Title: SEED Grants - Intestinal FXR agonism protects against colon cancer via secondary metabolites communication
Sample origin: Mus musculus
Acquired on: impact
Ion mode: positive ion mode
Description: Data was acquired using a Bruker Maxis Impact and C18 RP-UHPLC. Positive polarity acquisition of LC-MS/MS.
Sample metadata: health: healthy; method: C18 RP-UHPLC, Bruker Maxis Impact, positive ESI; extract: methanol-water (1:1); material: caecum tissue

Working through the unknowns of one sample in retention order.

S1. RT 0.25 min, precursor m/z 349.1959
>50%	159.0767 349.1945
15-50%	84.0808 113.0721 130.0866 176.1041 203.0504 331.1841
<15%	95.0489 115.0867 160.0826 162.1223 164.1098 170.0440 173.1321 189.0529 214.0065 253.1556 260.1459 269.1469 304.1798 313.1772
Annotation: Low-mass fragments fit 173.1321 C13H17+, 130.0866 C6H12NO2+, 115.0867 C5H11N2O+, 84.0808 C5H10N+.

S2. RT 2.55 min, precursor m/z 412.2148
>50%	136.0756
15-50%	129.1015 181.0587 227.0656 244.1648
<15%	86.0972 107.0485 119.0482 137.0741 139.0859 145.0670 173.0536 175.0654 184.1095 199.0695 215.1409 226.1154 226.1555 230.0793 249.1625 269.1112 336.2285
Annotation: Low-mass fragments fit 136.0756 C8H10NO+.

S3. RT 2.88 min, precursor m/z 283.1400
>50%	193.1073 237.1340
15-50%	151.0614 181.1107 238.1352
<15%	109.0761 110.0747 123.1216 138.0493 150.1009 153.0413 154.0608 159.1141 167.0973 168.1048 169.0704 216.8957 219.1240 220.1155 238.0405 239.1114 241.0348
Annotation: Losses from the precursor: CH2O2 to 237.1340, CH2O2 + H2O to 219.1240. Low-mass fragments fit 154.0608 C6H8N3O2+, 151.0614 C6H7N4O+, 109.0761 C6H9N2+. Formula candidates: C12H19N4O4+ (score 0.41, explains 45%).

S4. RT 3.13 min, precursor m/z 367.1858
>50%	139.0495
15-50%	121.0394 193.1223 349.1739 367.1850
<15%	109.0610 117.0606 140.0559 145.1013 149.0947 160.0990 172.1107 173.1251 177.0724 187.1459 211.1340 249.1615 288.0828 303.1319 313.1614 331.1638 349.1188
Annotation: Formula candidates: C18H27N2O6+ (score 0.91, explains 55%). If right, neutral C18H26N2O6, [M+H]+. If C18H27N2O6+: peaks explained: 349.1739 C18H25N2O5+, 331.1638 C18H23N2O4+, 193.1223 C12H17O2+, 145.1013 C11H13+, 140.0559 C3H10NO5+, 139.0495 C6H7N2O2+, 121.0394 C6H5N2O+, 109.0610 C2H9N2O3+.

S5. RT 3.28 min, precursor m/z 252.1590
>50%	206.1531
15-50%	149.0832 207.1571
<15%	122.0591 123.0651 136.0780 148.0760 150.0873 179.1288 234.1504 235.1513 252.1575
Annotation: Losses from the precursor: CH2O2 to 206.1531. Formula candidates: C14H22NO3+ (score 0.95, explains 49%). If right, neutral C14H21NO3, [M+H]+. If C14H22NO3+: fragments: 206.1531 C13H20NO+, 148.0760 C9H10NO+, 122.0591 C7H8NO+.

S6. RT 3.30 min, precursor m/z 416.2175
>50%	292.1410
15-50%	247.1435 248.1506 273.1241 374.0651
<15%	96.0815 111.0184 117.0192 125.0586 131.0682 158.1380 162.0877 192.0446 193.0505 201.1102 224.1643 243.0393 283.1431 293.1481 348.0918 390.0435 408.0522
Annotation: Low-mass fragments fit 111.0184 C4H3N2O2+. Formula candidates: C22H30N3O5+ (score 0.44, explains 65%).

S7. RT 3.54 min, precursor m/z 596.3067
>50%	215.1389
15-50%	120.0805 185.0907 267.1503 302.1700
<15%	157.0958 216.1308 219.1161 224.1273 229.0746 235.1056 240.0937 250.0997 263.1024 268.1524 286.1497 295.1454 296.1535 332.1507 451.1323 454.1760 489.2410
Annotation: Ion formula probably C31H42N5O7+. Confidence 0.54.
Assigned peaks: 332.1507 C19H18N5O+ | 302.1700 C13H24N3O5+ | 286.1497 C11H20N5O4+ | 263.1024 C13H15N2O4+ | 240.0937 C5H14N5O6+ | 224.1273 C12H18NO3+ | 219.1161 C17H15+ | 215.1389 C10H19N2O3+ | 185.0907 C6H11N5O2+• | 120.0805 C8H10N+

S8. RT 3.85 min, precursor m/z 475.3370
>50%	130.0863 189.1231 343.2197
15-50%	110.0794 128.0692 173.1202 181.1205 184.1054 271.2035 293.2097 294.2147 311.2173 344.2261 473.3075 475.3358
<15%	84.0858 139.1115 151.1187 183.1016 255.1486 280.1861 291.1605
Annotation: Low-mass fragments fit 139.1115 C9H15O+, 130.0863 C6H12NO2+.

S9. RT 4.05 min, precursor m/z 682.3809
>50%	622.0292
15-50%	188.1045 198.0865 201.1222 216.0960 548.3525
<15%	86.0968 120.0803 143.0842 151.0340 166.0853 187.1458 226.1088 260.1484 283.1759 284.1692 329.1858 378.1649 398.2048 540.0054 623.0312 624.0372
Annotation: Low-mass fragments fit 120.0803 C8H10N+, 86.0968 C5H12N+.

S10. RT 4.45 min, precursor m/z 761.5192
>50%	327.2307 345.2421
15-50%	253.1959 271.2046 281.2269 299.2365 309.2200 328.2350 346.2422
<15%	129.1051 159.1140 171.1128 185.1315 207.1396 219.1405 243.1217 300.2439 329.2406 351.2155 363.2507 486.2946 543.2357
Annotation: Ion formula probably C44H73O10+. Confidence 0.78.
Ranked candidates for C22H36O5 [2M+H]+: 0.30 Dinorhyocholic acid, CC(C(=O)O)C1CCC2C3C(O)C(O)C4CC(O)CCC4(C)C3CCC12C | 0.11 Dinoravicholic acid, CC(C(=O)O)C1C(O)CC2C3C(O)CC4CC(O)CCC4(C)C3CCC21C | 0.59 none of these
Assigned peaks: 351.2155 C20H31O5+ | 345.2421 C22H33O3+ | 327.2307 C22H31O2+ | 309.2200 C22H29O+ | 299.2365 C21H31O+ | 281.2269 C21H29+ | 271.2046 C19H27O+ | 253.1959 C19H25+ | 243.1217 C12H19O5+ | 185.1315 C14H17+

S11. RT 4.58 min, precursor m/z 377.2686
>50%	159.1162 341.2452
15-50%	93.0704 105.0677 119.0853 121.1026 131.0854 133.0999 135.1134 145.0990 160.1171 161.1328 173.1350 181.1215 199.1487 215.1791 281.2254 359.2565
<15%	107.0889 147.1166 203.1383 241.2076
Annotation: The ion is C23H37O4+.

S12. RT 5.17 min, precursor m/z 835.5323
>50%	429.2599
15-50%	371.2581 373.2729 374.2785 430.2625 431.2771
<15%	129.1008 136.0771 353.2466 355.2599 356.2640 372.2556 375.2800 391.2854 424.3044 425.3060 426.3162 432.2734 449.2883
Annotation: Ion formula probably C48H76NaO10+. Confidence 0.85.
Assigned peaks: 429.2599 C24H38NaO5+ | 373.2729 C24H37O3+ | 371.2581 C24H35O3+ | 355.2599 C22H36NaO2+

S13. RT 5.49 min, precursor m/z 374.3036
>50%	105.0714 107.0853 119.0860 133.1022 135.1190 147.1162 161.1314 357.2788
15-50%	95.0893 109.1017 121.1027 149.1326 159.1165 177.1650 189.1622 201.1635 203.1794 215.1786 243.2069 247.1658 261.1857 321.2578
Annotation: The ion is C24H40NO2+. Class: Steroids and steroid derivatives. Confidence 1.00.
Assigned peaks: 357.2788 C24H37O2+ | 321.2578 C24H33+ | 261.1857 C17H25O2+ | 215.1786 C16H23+ | 203.1794 C15H23+ | 201.1635 C15H21+ | 161.1314 C12H17+ | 159.1165 C12H15+ | 149.1326 C11H17+ | 147.1162 C11H15+ | 119.0860 C9H11+ | 109.1017 C8H13+ | 107.0853 C8H11+

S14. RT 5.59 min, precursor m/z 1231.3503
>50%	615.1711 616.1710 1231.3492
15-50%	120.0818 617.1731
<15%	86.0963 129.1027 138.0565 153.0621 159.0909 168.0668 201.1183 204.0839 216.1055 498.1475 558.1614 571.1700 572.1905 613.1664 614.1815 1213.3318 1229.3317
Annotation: Low-mass fragments fit 159.0909 C10H11N2+, 129.1027 C6H13N2O+, 86.0963 C5H12N+.

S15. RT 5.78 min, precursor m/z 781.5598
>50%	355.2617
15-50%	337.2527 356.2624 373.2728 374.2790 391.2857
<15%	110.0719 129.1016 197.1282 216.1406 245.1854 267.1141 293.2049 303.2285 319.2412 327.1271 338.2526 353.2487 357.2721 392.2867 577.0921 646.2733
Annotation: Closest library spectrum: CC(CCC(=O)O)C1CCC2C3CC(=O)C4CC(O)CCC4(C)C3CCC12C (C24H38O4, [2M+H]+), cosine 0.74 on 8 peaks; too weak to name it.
